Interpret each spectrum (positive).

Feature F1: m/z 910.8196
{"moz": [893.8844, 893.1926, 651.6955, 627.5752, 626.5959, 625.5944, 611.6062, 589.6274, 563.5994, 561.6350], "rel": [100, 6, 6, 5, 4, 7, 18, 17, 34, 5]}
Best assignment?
Ion formula C59H108NO5+; adduct and structure open. This scan alone may not settle the call. Some main peaks are unassigned, so the spectrum may be mixed. Retention 71.4 min.

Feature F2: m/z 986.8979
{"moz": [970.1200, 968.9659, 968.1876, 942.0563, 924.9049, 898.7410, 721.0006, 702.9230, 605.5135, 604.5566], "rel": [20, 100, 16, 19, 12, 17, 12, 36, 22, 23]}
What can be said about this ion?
Tentative composition C63H118NO6+. The selected precursor is its M+2 isotope peak. Retention 71.1 min.

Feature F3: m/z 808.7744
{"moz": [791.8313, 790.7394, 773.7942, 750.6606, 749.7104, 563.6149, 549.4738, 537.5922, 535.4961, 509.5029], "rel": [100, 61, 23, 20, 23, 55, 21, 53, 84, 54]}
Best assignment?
Tentative composition C51H102NO5+. Retention 71.5 min.

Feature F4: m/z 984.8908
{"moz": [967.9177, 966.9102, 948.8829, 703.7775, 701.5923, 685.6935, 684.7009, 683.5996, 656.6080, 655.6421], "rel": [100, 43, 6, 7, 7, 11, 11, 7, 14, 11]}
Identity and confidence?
Tentative composition C63H118NO6+. Retention 71.4 min.

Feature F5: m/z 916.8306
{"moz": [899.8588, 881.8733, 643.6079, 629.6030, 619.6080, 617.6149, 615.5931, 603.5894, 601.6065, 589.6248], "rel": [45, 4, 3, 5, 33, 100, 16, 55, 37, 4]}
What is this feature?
Tentative composition C58H110NO6+. Retention 71.5 min.

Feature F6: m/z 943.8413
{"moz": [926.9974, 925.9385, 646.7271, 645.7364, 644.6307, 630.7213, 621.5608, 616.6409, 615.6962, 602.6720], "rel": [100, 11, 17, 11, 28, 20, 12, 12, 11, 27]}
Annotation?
Tentative composition C59H111N2O6+. Another ion of the same compound would help confirm this. Retention 71.3 min.

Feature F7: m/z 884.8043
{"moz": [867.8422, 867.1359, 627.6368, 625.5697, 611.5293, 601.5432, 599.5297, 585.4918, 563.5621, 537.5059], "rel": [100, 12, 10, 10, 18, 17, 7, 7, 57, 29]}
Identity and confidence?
Tentative composition C57H106NO5+. This scan alone may not settle the call. Retention 71.4 min.

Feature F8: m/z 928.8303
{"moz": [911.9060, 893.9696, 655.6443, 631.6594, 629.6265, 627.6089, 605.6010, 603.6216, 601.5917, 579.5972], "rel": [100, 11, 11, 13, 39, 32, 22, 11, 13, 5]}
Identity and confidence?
Tentative composition C59H110NO6+. Retention 71.3 min.

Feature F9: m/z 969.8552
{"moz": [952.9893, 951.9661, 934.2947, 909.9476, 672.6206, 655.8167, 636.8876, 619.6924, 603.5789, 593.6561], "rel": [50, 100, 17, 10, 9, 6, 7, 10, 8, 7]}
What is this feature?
Tentative composition C61H113N2O6+. Another ion of the same compound would help confirm this. Some main peaks are unassigned, so the spectrum may be mixed. Retention 71.1 min.

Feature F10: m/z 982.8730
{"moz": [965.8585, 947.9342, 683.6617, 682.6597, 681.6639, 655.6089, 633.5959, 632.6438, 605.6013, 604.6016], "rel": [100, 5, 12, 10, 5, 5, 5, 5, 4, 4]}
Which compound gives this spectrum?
Tentative composition C63H116NO6+. This scan alone may not settle the call. Retention 71.4 min.

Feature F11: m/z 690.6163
{"moz": [673.6105, 672.7001, 671.8525, 632.4929, 630.5251, 370.2350, 369.3396], "rel": [23, 20, 4, 3, 3, 2, 100], "annotation": ["", "", "", "", "", "", "C26H43N+•"]}
What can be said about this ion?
Tentative composition C47H80NO2+. This scan alone may not settle the call. Confidence 0.75. Retention 71.5 min.

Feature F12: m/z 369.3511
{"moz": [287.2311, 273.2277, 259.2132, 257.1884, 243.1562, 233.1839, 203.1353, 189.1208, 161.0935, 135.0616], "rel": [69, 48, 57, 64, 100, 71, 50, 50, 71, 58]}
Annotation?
Ion formula C27H45+; adduct and structure open. This scan alone may not settle the call. Some main peaks are unassigned, so the spectrum may be mixed. Retention 71.5 min.

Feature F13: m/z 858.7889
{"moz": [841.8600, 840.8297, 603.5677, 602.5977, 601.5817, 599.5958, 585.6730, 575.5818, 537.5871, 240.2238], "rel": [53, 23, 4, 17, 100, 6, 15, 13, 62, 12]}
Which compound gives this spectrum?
Tentative composition C55H104NO5+. This scan alone may not settle the call. Retention 71.4 min.

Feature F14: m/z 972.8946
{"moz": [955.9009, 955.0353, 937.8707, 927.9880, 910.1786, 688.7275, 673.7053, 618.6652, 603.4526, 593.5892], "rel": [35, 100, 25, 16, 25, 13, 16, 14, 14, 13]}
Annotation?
Tentative composition C62H118NO6+. Retention 71.4 min.

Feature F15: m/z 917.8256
{"moz": [900.8826, 900.0067, 620.6381, 619.5886, 618.6071, 617.6818, 604.6035, 603.5960, 602.5962, 601.5847], "rel": [48, 5, 13, 10, 100, 49, 54, 27, 16, 9], "annotation": ["", "", "", "", "", "", "C40H78NO2+", "", "", ""]}
What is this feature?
Tentative composition C57H109N2O6+. Another ion of the same compound would help confirm this. Confidence 0.63. Retention 71.2 min.

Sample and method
Species: Mus musculus
MS platform: LTQ Orbitrap Velos Pro
Treatment: mock inoculation (PBS)
Method: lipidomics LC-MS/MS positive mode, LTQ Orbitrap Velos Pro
Material: lung
Time: 1 days
Dataset: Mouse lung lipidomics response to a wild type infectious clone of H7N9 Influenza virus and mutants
